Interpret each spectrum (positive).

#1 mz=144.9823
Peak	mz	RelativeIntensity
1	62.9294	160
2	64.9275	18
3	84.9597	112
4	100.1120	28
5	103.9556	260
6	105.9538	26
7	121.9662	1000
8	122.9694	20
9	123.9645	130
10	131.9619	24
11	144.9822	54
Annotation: Reads as inorganic or metal-containing ion. It comes off at 209 s.

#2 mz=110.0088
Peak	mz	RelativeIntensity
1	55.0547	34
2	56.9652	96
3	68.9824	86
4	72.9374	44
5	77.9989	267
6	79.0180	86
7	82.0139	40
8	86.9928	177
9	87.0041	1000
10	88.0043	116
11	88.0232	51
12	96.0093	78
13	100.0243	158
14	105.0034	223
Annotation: Probably not a sample metabolite as such: magnesium adduct ion, MgC3H4NO2+. It comes off at 223 s.

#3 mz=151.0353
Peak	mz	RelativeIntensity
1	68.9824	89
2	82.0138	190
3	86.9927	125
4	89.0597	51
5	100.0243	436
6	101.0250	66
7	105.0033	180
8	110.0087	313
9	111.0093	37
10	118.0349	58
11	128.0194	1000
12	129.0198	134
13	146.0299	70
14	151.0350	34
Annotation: Probably not a sample metabolite as such: magnesium adduct ion, MgC5H7N2O2+. It comes off at 204 s.

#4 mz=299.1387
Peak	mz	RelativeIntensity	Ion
1	85.0284	35	C4H5O2+
2	87.0439	48	C4H7O2+
3	89.0597	252
4	133.0860	112
5	177.1121	42
6	189.7984	33
7	198.1156	48	C13H14N2+•
8	203.1921	32
9	225.1018	34	C14H13N2O+
10	270.9222	41
11	271.1432	104	C16H19N2O2+
12	283.1748	127
13	284.1162	62	C16H16N2O3+•
14	299.1386	1000	C17H19N2O3+ precursor
Annotation: Ion formula probably C17H19N2O3+. It comes off at 218 s.

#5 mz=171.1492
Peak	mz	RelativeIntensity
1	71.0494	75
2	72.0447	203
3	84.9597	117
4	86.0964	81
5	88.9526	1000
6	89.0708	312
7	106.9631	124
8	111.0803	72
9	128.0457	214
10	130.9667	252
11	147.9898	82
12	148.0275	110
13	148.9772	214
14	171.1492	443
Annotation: Ion formula probably C9H19N2O+. Much of the strong signal is not assigned to this ion. It comes off at 215 s.

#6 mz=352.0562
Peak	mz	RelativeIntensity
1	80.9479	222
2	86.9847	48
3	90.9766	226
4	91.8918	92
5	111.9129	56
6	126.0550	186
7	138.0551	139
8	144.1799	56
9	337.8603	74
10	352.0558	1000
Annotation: Fragments with one fitting formula: 138.0551 C7H8NO2+, 126.0550 C6H8NO2+. Formula: undetermined. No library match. It comes off at 220 s.

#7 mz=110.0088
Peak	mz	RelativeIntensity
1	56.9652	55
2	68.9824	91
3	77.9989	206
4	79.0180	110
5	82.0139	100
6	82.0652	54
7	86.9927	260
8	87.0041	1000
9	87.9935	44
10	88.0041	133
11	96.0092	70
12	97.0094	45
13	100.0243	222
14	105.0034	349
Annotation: Probably not a sample metabolite as such: magnesium adduct ion, MgC3H4NO2+. It comes off at 212 s.

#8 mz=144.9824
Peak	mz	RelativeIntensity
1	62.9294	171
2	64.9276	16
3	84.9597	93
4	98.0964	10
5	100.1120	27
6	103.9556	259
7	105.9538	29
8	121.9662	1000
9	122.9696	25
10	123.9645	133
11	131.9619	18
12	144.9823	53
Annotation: Reads as inorganic or metal-containing ion. It comes off at 220 s.

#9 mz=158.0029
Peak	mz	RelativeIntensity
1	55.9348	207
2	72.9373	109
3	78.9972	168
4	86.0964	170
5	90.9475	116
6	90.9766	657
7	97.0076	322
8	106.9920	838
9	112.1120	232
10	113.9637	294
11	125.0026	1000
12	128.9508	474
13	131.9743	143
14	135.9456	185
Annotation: Formula: undetermined. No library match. It comes off at 207 s.

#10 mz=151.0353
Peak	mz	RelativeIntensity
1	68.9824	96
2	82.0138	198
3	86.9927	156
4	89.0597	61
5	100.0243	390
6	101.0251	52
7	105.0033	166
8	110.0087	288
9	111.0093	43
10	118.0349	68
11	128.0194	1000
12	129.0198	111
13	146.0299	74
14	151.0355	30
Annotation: Probably not a sample metabolite as such: magnesium adduct ion, MgC5H7N2O2+. It comes off at 194 s.

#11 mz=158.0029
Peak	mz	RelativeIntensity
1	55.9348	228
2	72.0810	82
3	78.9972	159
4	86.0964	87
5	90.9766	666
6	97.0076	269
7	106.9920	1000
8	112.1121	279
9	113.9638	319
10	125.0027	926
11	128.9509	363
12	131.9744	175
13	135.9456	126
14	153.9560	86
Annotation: Formula: undetermined. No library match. It comes off at 218 s.

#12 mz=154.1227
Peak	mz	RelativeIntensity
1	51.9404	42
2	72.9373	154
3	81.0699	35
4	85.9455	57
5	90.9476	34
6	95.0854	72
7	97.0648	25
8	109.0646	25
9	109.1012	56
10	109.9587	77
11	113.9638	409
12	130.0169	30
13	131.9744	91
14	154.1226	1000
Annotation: Reads as inorganic or metal-containing ion. It comes off at 207 s.

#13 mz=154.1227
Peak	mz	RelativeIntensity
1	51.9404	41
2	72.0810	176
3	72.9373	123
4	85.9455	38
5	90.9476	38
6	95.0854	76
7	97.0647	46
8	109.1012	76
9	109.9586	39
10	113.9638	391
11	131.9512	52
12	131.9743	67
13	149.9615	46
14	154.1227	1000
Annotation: Ion formula probably C9H16NO+. It comes off at 196 s.

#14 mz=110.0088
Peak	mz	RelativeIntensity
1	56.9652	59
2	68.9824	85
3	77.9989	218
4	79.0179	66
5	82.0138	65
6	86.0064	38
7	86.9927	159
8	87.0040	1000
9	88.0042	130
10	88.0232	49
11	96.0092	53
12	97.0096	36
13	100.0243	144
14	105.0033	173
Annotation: Probably not a sample metabolite as such: magnesium adduct ion, MgC3H4NO2+. It comes off at 190 s.

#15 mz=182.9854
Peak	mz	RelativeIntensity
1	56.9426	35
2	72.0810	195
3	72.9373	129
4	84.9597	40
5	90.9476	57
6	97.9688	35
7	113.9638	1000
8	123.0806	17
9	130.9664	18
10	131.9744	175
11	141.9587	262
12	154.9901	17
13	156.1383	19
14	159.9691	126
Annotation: Reads as inorganic or metal-containing ion. It comes off at 203 s.

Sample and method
Sample origin: Homo sapiens
Instrument: Q Exactive
Study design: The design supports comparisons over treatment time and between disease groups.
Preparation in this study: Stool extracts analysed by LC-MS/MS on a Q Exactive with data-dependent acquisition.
Sample metadata: time: week 0; clinical group: Crohn's disease; material: feces
Study: Untargeted Metabolomics Samples UCSD
